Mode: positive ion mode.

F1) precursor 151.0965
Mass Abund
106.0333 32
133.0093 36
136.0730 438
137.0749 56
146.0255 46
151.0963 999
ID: Ion formula probably C6H15O4+. A better scan would help confirm this. Elutes at 166 s.
Structure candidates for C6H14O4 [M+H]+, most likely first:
Triethylene glycol, OCCOCCOCCO: 0.09
4-(hydroxymethyl)pentane-1,2,5-triol, OCC(O)CC(CO)CO: 0.03
none of these: 0.88

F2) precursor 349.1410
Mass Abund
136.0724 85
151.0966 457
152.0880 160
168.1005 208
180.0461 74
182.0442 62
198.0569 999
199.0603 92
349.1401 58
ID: Ion formula probably C20H22NaO4+. Another ion of the same compound would help confirm this. Much of the strong signal is not assigned to this ion. Elutes at 166 s.

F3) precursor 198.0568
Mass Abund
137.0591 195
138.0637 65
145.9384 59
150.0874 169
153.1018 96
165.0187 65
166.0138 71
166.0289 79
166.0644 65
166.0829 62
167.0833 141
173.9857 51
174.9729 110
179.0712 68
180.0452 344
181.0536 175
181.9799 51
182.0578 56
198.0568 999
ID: Composition C9H12NO2S+; not identified further. A better scan would help confirm this. Elutes at 166 s.

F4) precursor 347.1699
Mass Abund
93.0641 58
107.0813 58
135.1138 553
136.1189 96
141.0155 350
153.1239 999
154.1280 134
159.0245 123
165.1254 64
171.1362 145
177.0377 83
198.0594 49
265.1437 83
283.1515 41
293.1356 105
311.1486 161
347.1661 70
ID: Likely formula C16H26O8 ([M+H]+, ion C16H27O8+). Much of the strong signal is not assigned to this ion. Elutes at 169 s.

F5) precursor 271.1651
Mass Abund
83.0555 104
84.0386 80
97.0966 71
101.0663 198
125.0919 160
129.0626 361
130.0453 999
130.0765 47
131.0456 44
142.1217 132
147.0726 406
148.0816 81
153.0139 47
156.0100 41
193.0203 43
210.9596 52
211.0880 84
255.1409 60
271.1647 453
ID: Composition C13H23N2O4+; not identified further. A better scan would help confirm this. Much of the strong signal is not assigned to this ion. Elutes at 169 s.

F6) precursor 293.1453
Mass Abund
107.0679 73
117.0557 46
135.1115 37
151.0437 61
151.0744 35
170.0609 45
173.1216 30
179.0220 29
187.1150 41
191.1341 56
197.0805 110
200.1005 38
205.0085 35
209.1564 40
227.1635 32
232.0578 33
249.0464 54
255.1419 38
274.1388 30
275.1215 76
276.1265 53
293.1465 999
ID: Ion formula probably C13H22N2NaO4+. A better scan would help confirm this. Elutes at 169 s.

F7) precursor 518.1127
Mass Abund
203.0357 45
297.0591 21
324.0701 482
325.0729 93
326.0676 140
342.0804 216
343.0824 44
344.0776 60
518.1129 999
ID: [M+H]+ of C24H21ClFN3O7; a weak lead is 1-hydroxymidazolam beta-glucuronide, O=C(O)C1OC(OCc2ncc3n2-c2ccc(Cl)cc2C(c2ccccc2F)=NC3)C(O)C(O)C1O or something close to it. Likely class: Benzodiazepines. Elutes at 170 s.
Structure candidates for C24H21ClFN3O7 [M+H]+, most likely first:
1-hydroxymidazolam beta-glucuronide, O=C(O)C1OC(OCc2ncc3n2-c2ccc(Cl)cc2C(c2ccccc2F)=NC3)C(O)C(O)C1O: 0.67
4-hydroxymidazolam beta-glucuronide, Cc1ncc2n1-c1ccc(Cl)cc1C(c1ccccc1F)=NC2OC1OC(C(=O)O)C(O)C(O)C1O: 0.05
none of these: 0.28
Annotated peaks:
m/z 342.0804 C18H14ClFN3O+
m/z 518.1129 C24H22ClFN3O7+ precursor

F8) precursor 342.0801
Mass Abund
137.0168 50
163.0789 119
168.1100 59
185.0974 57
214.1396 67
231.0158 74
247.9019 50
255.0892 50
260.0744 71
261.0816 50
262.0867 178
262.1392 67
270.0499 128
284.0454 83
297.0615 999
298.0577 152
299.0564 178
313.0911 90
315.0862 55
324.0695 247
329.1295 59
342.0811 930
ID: Ion formula probably C18H14ClFN3O+. A better scan would help confirm this. Elutes at 170 s.

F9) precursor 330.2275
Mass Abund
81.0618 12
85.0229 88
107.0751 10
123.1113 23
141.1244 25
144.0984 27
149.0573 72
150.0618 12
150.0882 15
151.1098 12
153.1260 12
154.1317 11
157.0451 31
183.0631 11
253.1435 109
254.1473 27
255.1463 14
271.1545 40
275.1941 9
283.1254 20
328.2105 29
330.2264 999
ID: Ion formula probably C17H32NO5+. Elutes at 171 s.

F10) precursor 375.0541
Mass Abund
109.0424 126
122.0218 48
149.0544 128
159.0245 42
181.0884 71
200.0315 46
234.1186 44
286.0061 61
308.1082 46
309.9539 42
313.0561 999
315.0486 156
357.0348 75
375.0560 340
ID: Ion formula probably C18H13ClFN2O4+. Elutes at 171 s.

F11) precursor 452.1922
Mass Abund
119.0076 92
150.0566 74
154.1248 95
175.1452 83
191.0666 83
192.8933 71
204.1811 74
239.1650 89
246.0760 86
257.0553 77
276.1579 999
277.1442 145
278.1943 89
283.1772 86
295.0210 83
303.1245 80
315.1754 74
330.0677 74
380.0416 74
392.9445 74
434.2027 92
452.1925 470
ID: Ion formula probably C22H30NO9+. A better scan would help confirm this. Elutes at 172 s.
Annotated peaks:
m/z 239.1650 C14H23O3+
m/z 246.0760 C13H12NO4+
m/z 276.1579 C16H22NO3+
m/z 277.1442 C16H21O4+
m/z 315.1754 C16H27O6+
m/z 452.1925 C22H30NO9+ precursor

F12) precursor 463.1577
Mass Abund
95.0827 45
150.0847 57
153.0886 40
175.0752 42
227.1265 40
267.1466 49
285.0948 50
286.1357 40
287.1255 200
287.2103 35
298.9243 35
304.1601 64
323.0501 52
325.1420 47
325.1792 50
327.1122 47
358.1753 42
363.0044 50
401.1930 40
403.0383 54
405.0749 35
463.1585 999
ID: Ion formula probably C21H28NaO10+. A better scan would help confirm this. Elutes at 173 s.

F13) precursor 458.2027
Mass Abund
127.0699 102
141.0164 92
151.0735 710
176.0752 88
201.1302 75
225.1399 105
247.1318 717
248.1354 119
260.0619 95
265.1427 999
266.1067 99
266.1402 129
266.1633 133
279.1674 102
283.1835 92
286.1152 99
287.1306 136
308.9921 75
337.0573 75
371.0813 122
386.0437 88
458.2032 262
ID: Ion formula probably C21H32NO10+. Elutes at 173 s.
Structure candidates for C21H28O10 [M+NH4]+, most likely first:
gamma-CEHC glucuronide, Cc1c(OC2OC(C(=O)O)C(O)C(O)C2O)cc2c(c1C)OC(C)(CCC(=O)O)CC2: 0.15
none of these: 0.85
Annotated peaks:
m/z 141.0164 C6H5O4+
m/z 151.0735 C9H11O2+
m/z 247.1318 C15H19O3+
m/z 260.0619 C6H14NO10+
m/z 265.1427 C15H21O4+
m/z 266.1402 C14H20NO4+
m/z 287.1306 C10H23O9+
m/z 458.2032 C21H32NO10+ precursor

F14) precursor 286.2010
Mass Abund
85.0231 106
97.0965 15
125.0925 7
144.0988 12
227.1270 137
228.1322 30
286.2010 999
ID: Composition C15H28NO4+; not identified further. Elutes at 175 s.

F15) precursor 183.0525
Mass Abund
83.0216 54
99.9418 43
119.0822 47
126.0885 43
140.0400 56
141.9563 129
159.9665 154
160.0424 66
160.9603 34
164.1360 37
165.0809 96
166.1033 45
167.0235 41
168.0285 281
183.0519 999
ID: Reads as inorganic or metal-containing ion. A better scan would help confirm this. Elutes at 175 s.

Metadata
Sample origin: Homo sapiens
Mass spectrometer: maXis
Sample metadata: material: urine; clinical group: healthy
Data set: DrugMetabolism
